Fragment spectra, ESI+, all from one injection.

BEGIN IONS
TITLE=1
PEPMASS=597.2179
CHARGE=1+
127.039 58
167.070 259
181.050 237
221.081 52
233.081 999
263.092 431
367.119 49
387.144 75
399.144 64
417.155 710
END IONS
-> [M+H]+ of C28H36O14; a weak lead is COc1cc(C(=O)C2COC(c3cc(OC)c(OC4OC(CO)C(O)C(O)C4O)c(OC)c3)C2CO)cc(OC)c1O or something close to it. Estimated probability 0.52. Retention 4.6 min.
Peaks: 417.155 C22H25O8+ (loss of C6H12O6) | 399.144 C22H23O7+ (loss of C6H14O7) | 387.144 C21H23O7+ | 263.092 C14H15O5+ | 233.081 C13H13O4+ | 221.081 C12H13O4+ | 181.050 C9H9O4+ | 167.070 C9H11O3+ | 127.039 C6H7O3+

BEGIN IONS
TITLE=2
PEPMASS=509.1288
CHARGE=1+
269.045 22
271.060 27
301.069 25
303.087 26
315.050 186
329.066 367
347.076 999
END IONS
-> Likely formula C23H24O13 ([M+H]+, ion C23H25O13+). Estimated probability 0.73. Retention 4.5 min.
Peaks: 347.076 C17H15O8+ (loss of C6H10O5) | 329.066 C17H13O7+ (loss of C6H12O6) | 315.050 C16H11O7+ (loss of C7H14O6)

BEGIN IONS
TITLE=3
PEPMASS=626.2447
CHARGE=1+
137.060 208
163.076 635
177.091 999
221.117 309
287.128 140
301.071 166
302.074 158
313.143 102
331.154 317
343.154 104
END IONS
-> Likely formula C29H36O14 ([M+NH4]+, ion C29H40NO14+). Estimated probability 0.89. Retention 5.0 min.
Peaks: 343.154 C20H23O5+ | 331.154 C19H23O5+ | 313.143 C19H21O4+ | 301.071 C16H13O6+ | 287.128 C17H19O4+ | 221.117 C13H17O3+ | 177.091 C11H13O2+ | 163.076 C10H11O2+ | 137.060 C8H9O2+
Possible structures for C29H36O14 [M+NH4]+ (probability): 19% COc1cc(C2Oc3c(OC)cc(CCCO)cc3C2COC2OC(COC(=O)CC(=O)O)C(O)C(O)C2O)ccc1O (in silico) | 81% something else

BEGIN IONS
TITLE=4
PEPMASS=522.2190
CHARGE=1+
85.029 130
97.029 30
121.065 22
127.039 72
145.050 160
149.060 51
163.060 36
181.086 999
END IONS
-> [M+NH4]+ of C22H32O13; a weak lead is C=CCc1cc(OC)c(OC2OC(CO)C(O)C(O)C2O)c(OC2OC(CO)C(O)C(O)C2O)c1 or something close to it. Class: Organooxygen compounds. Estimated probability 0.51. Retention 4.2 min.
Peaks: 181.086 C10H13O3+ | 149.060 C9H9O2+ | 145.050 C6H9O4+ | 127.039 C6H7O3+ | 85.029 C4H5O2+

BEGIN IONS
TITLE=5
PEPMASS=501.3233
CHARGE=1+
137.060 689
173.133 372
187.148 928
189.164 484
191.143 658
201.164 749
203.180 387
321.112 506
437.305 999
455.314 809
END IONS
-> Small ions: 173.133 C13H17+, 137.060 C8H9O2+. No formula scored well. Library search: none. Retention 5.1 min.

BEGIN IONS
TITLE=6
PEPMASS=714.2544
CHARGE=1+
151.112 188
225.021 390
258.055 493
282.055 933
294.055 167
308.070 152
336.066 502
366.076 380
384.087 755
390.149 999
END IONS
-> Mass differences fit C12H20O10 to 390.149. Small ions: 151.112 C10H15O+. Tentative formulas, best first: C31H44N3O14S+ (100% of fragment height). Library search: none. Retention 4.4 min.

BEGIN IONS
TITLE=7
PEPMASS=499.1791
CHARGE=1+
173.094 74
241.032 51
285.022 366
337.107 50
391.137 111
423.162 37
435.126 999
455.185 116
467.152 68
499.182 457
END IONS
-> Likely formula C21H32O12 ([M+Na]+, ion C21H32NaO12+). This scan alone may not settle the call. Estimated probability 0.87. Retention 5.3 min.
Peaks: 499.182 C21H32NaO12+ precursor | 467.152 C20H28NaO11+ (loss of CH4O) | 391.137 C18H24NaO8+ (loss of C3H8O4) | 285.022 C9H10NaO9+ | 241.032 C8H10NaO7+ | 173.094 C10H14NaO+
Possible structures for C21H32O12 [M+Na]+ (probability): 19% Kanokoside A, CC(C)CC(=O)OC1OC=C(COC2OC(CO)C(O)C(O)C2O)C2C3OC3C(O)(CO)C12 | 81% something else

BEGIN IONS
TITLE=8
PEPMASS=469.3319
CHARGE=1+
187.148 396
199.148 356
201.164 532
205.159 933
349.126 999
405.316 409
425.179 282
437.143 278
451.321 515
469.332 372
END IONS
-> Composition C30H45O4+; not identified further. Class: Prenol lipids. Estimated probability 1.00. Retention 5.0 min.
Peaks: 469.332 C30H45O4+ precursor | 451.321 C30H43O3+ (loss of H2O) | 405.316 C29H41O+ (loss of CH2O2 + H2O) | 205.159 C14H21O+ | 201.164 C15H21+ | 199.148 C15H19+ | 187.148 C14H19+

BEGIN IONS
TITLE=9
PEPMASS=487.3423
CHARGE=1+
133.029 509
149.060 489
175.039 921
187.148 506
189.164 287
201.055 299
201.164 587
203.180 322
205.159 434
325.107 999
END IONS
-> Likely formula C30H46O5 ([M+H]+, ion C30H47O5+). Estimated probability 0.77. Retention 5.1 min.
Peaks: 205.159 C14H21O+ | 203.180 C15H23+ | 201.164 C15H21+ | 201.055 C12H9O3+ | 189.164 C14H21+ | 187.148 C14H19+ | 175.039 C10H7O3+ | 149.060 C9H9O2+ | 133.029 C8H5O2+

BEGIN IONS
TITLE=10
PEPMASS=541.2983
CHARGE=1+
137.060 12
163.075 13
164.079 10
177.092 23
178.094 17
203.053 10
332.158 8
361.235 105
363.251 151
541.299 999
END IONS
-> Likely formula C26H46O10 ([M+Na]+, ion C26H46NaO10+). Estimated probability 0.77. Retention 4.7 min.
Peaks: 541.299 C26H46NaO10+ precursor | 363.251 C20H36NaO4+ (loss of C6H10O6) | 361.235 C20H34NaO4+ (loss of C6H12O6) | 203.053 C6H12NaO6+ | 177.092 C11H13O2+ | 163.075 C10H11O2+ | 137.060 C8H9O2+

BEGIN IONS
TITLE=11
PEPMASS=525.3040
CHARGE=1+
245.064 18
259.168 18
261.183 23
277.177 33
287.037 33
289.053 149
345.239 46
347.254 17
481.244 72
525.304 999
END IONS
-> Likely formula C26H46O9 ([M+Na]+, ion C26H46NaO9+). Estimated probability 0.77. Retention 5.3 min.
Peaks: 525.304 C26H46NaO9+ precursor | 289.053 C9H14NaO9+ | 287.037 C9H12NaO9+ | 277.177 C15H26NaO3+ | 261.183 C15H26NaO2+ | 259.168 C15H24NaO2+ | 245.064 C8H14NaO7+

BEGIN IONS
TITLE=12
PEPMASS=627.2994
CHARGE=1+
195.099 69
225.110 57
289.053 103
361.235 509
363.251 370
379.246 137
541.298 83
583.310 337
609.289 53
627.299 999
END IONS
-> Likely formula C29H48O13 ([M+Na]+, ion C29H48NaO13+). Estimated probability 0.81. Retention 5.2 min.
Peaks: 627.299 C29H48NaO13+ precursor | 609.289 C29H46NaO12+ (loss of H2O) | 583.310 C28H48NaO11+ (loss of CO2) | 541.298 C26H46NaO10+ (loss of C3H2O3) | 379.246 C20H36NaO5+ | 363.251 C20H36NaO4+ | 361.235 C20H34NaO4+ | 289.053 C9H14NaO9+ | 225.110 C10H18NaO4+ | 195.099 C9H16NaO3+

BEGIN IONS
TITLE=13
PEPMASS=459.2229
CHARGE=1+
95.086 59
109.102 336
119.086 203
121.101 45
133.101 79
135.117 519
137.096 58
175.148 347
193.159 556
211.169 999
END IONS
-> [M+H]+ of C22H34O10; a weak lead is CC1=CC(=O)CC(C)(C)C1CCC(C)OC1OC(COC(=O)CC(=O)O)C(O)C(O)C1O or something close to it. Estimated probability 0.70. Retention 5.2 min.
Peaks: 211.169 C13H23O2+ | 193.159 C13H21O+ | 175.148 C13H19+ | 137.096 C9H13O+ | 135.117 C10H15+ | 133.101 C10H13+ | 121.101 C9H13+ | 119.086 C9H11+ | 109.102 C8H13+ | 95.086 C7H11+
Possible structures for C22H34O10 [M+H]+ (probability): 70% CC1=CC(=O)CC(C)(C)C1CCC(C)OC1OC(COC(=O)CC(=O)O)C(O)C(O)C1O | 30% something else

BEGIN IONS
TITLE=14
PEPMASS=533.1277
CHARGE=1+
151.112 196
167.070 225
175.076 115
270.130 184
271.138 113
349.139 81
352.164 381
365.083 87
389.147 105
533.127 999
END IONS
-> Likely formula C23H26O13 ([M+Na]+, ion C23H26NaO13+). This scan alone may not settle the call. Estimated probability 0.90. Retention 4.5 min.
Peaks: 533.127 C23H26NaO13+ precursor | 175.076 C11H11O2+ | 167.070 C9H11O3+ | 151.112 C10H15O+

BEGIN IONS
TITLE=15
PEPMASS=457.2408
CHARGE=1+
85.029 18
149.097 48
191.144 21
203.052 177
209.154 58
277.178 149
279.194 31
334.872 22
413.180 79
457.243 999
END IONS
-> Composition C21H38NaO9+; not identified further. This scan alone may not settle the call. Estimated probability 0.95. Retention 4.4 min.
Peaks: 457.243 C21H38NaO9+ precursor | 413.180 C18H30NaO9+ (loss of C3H8) | 279.194 C15H28NaO3+ (loss of C6H10O6) | 277.178 C15H26NaO3+ (loss of C6H12O6) | 209.154 C13H21O2+ | 203.052 C6H12NaO6+ | 191.144 C13H19O+ | 149.097 C10H13O+ | 85.029 C4H5O2+

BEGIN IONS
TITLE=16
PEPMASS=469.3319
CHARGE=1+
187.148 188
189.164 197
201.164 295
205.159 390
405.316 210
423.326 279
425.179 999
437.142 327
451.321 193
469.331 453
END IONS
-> Composition C30H45O4+; not identified further. Estimated probability 1.00. Retention 5.1 min.
Peaks: 469.331 C30H45O4+ precursor | 451.321 C30H43O3+ (loss of H2O) | 423.326 C29H43O2+ (loss of CH2O2) | 405.316 C29H41O+ (loss of CH2O2 + H2O) | 205.159 C14H21O+ | 201.164 C15H21+ | 189.164 C14H21+ | 187.148 C14H19+

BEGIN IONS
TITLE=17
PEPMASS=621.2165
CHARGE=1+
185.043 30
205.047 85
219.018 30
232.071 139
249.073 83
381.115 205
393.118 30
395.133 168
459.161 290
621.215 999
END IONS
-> Likely formula C28H38O14 ([M+Na]+, ion C28H38NaO14+). Class: Lignan glycosides. Estimated probability 0.99. Retention 4.1 min.
Peaks: 621.215 C28H38NaO14+ precursor | 395.133 C17H24NaO9+ | 393.118 C19H21O9+ | 381.115 C16H22NaO9+ | 249.073 C11H14NaO5+ | 232.071 C11H13NaO4+• | 205.047 C9H10NaO4+ | 185.043 C6H10NaO5+
Possible structures for C28H38O14 [M+Na]+ (probability): 44% COc1cc(C=CCO)cc(OC)c1OC(CO)C(O)c1cc(OC)c(OC2OC(CO)C(O)C(O)C2O)c(OC)c1 | 4% COc1cc(C(O)C(COC2OC(CO)C(O)C(O)C2O)Oc2c(OC)cc(CC=CO)cc2OC)cc(OC)c1O | 4% COc1cc(OC(CO)C(O)c2cc(OC)c(OC3OC(CO)C(O)C(O)C3O)c(OC)c2)c(OC)cc1C=CCO | 48% something else

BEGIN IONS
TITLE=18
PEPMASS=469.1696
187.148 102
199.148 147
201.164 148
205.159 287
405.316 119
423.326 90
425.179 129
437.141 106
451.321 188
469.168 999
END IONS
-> No formula scored well. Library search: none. Retention 5.2 min.

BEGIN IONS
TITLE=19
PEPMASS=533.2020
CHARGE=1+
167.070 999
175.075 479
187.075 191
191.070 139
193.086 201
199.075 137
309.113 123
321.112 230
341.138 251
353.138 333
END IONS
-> [M+H-H2O]+ of C27H34O12; a weak lead is COc1cc(C2Oc3c(OC)cc(C=CCO)cc3C2COC2OC(CO)C(O)C(O)C2O)cc(OC)c1O or something close to it. Class: 2-arylbenzofuran flavonoids. Estimated probability 0.52. Retention 4.7 min.
Peaks: 353.138 C21H21O5+ (loss of C6H12O6) | 341.138 C20H21O5+ (loss of C7H12O6) | 321.112 C20H17O4+ | 309.113 C19H17O4+ | 199.075 C13H11O2+ | 193.086 C11H13O3+ | 191.070 C11H11O3+ | 187.075 C12H11O2+ | 175.075 C11H11O2+ | 167.070 C9H11O3+

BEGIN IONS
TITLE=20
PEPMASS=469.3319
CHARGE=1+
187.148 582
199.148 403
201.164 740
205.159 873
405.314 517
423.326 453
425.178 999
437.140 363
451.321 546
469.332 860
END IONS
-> Composition C30H45O4+; not identified further. Class: Prenol lipids. Estimated probability 1.00. Retention 5.1 min.
Peaks: 469.332 C30H45O4+ precursor | 451.321 C30H43O3+ (loss of H2O) | 423.326 C29H43O2+ (loss of CH2O2) | 205.159 C14H21O+ | 201.164 C15H21+ | 199.148 C15H19+ | 187.148 C14H19+

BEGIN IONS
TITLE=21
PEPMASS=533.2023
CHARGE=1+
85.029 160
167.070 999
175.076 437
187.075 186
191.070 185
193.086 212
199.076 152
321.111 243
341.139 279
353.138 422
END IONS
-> [M+H-H2O]+ of C27H34O12; a weak lead is COc1cc(C2Oc3c(OC)cc(C=CCO)cc3C2COC2OC(CO)C(O)C(O)C2O)cc(OC)c1O or something close to it. Estimated probability 0.52. Retention 4.9 min.
Peaks: 353.138 C21H21O5+ (loss of C6H12O6) | 341.139 C20H21O5+ (loss of C7H12O6) | 199.076 C13H11O2+ | 193.086 C11H13O3+ | 191.070 C11H11O3+ | 187.075 C12H11O2+ | 175.076 C11H11O2+ | 167.070 C9H11O3+ | 85.029 C4H5O2+

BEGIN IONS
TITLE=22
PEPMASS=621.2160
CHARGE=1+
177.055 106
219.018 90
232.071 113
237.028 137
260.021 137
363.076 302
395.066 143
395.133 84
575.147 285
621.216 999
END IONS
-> Composition C28H38NaO14+; not identified further. This scan alone may not settle the call. Retention 4.3 min.

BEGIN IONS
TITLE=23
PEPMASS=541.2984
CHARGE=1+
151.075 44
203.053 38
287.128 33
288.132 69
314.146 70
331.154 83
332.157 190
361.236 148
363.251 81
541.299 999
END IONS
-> Ion formula probably C26H46NaO10+. This scan alone may not settle the call. Retention 4.6 min.

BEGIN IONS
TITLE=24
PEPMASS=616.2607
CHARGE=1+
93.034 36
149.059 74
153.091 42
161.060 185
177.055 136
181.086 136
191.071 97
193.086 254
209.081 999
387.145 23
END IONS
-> [M+NH4]+ of C28H38O14; a weak lead is COc1cc(C=CCO)cc(OC)c1OC(CO)C(O)c1cc(OC)c(OC2OC(CO)C(O)C(O)C2O)c(OC)c1 or something close to it. Class: Lignan glycosides. Estimated probability 0.52. Retention 4.3 min.
Peaks: 209.081 C11H13O4+ | 193.086 C11H13O3+ | 191.071 C11H11O3+ | 181.086 C10H13O3+ | 177.055 C10H9O3+ | 161.060 C10H9O2+ | 153.091 C9H13O2+ | 149.059 C9H9O2+
Possible structures for C28H38O14 [M+NH4]+ (probability): 11% COc1cc(C=CCO)cc(OC)c1OC(CO)C(O)c1cc(OC)c(OC2OC(CO)C(O)C(O)C2O)c(OC)c1 | 9% COc1cc(C(O)C(COC2OC(CO)C(O)C(O)C2O)Oc2c(OC)cc(C=CCO)cc2OC)cc(OC)c1O | 4% COc1cc(C(O)C(CO)Oc2c(OC)cc(C=CCOC3OC(CO)C(O)C(O)C3O)cc2OC)cc(OC)c1O | 3% COc1cc(C(O)C(COC2C(O)OC(CO)C(O)C2O)Oc2c(OC)cc(C=CCO)cc2OC)cc(OC)c1O | 73% something else

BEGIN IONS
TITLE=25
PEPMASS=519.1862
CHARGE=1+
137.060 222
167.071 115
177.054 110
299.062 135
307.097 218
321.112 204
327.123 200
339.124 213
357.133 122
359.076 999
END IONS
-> Likely formula C26H30O11 ([M+H]+, ion C26H31O11+). Estimated probability 0.78. Retention 5.1 min.
Peaks: 359.076 C18H15O8+ (loss of C8H16O3) | 357.133 C20H21O6+ (loss of C6H10O5) | 339.124 C20H19O5+ (loss of C6H12O6) | 327.123 C19H19O5+ (loss of C7H12O6) | 321.112 C20H17O4+ (loss of C6H14O7) | 307.097 C19H15O4+ | 299.062 C9H15O11+ | 177.054 C10H9O3+ | 167.071 C9H11O3+ | 137.060 C8H9O2+

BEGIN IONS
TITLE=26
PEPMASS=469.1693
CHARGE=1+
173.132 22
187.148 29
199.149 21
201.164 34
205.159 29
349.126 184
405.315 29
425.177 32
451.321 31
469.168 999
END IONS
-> Small ions: 173.132 C13H17+. No formula scored well. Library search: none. Retention 5.0 min.

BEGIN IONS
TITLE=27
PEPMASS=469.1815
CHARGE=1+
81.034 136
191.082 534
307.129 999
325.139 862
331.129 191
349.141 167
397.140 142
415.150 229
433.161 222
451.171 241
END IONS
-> Ion formula probably C21H29N2O10+. Estimated probability 0.85. Retention 4.4 min.
Peaks: 451.171 C21H27N2O9+ (loss of H2O) | 433.161 C21H25N2O8+ (loss of 2 H2O) | 415.150 C21H23N2O7+ (loss of 3 H2O) | 397.140 C21H21N2O6+ (loss of H8O4) | 349.141 C17H21N2O6+ (loss of C4H8O4) | 331.129 C17H19N2O5+ (loss of C4H10O5) | 325.139 C15H21N2O6+ (loss of C6H8O4) | 307.129 C15H19N2O5+ (loss of C6H10O5) | 191.082 C10H11N2O2+ | 81.034 C5H5O+

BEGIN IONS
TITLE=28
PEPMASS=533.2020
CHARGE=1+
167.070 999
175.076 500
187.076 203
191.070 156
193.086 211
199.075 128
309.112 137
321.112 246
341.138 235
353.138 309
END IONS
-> [M+H-H2O]+ of C27H34O12; a weak lead is COc1cc(C2Oc3c(OC)cc(C=CCO)cc3C2COC2OC(CO)C(O)C(O)C2O)cc(OC)c1O or something close to it. Estimated probability 0.52. Retention 4.7 min.
Peaks: 353.138 C21H21O5+ (loss of C6H12O6) | 341.138 C20H21O5+ (loss of C7H12O6) | 321.112 C20H17O4+ | 309.112 C19H17O4+ | 199.075 C13H11O2+ | 193.086 C11H13O3+ | 191.070 C11H11O3+ | 187.076 C12H11O2+ | 175.076 C11H11O2+ | 167.070 C9H11O3+

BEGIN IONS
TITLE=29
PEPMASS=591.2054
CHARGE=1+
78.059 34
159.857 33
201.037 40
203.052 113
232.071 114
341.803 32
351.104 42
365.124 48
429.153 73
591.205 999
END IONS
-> [M+Na]+ of C27H36O13; a weak lead is Guaiacylglycerol beta-sinapyl ether 7-O-glucoside, COc1cc(C(OC2OC(CO)C(O)C(O)C2O)C(CO)Oc2c(OC)cc(C=CCO)cc2OC)ccc1O or something close to it. This scan alone may not settle the call. Estimated probability 0.63. Retention 4.1 min.
Peaks: 591.205 C27H36NaO13+ precursor | 429.153 C21H26NaO8+ (loss of C6H10O5) | 365.124 C18H21O8+ | 232.071 C11H13NaO4+• | 203.052 C6H12NaO6+ | 201.037 C6H10NaO6+
Possible structures for C27H36O13 [M+Na]+ (probability): 63% Guaiacylglycerol beta-sinapyl ether 7-O-glucoside, COc1cc(C(OC2OC(CO)C(O)C(O)C2O)C(CO)Oc2c(OC)cc(C=CCO)cc2OC)ccc1O | 3% COc1cc(C=CCO)ccc1OC(CO)C(OC1OC(CO)C(O)C(O)C1O)c1cc(OC)c(O)c(OC)c1 | 34% something else

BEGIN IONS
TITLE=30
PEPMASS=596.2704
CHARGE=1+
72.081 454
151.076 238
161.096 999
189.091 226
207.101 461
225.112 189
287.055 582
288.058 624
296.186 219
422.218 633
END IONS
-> Likely formula C29H41NO12 ([M+H]+, ion C29H42NO12+). Estimated probability 0.85. Retention 4.6 min.
Peaks: 422.218 C22H32NO7+ (loss of C7H10O5) | 296.186 C16H26NO4+ | 287.055 C15H11O6+ | 225.112 C12H17O4+ | 207.101 C12H15O3+ | 189.091 C12H13O2+ | 161.096 C11H13O+ | 151.076 C9H11O2+ | 72.081 C4H10N+

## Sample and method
Species: Pycnanthemum virginianum
Mass spectrometer: Orbitrap Fusion
Study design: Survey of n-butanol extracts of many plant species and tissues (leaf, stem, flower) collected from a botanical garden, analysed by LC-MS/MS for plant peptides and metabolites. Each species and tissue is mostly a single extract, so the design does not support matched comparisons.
Setting: botanical garden, adult live plants
Material: flower
Study: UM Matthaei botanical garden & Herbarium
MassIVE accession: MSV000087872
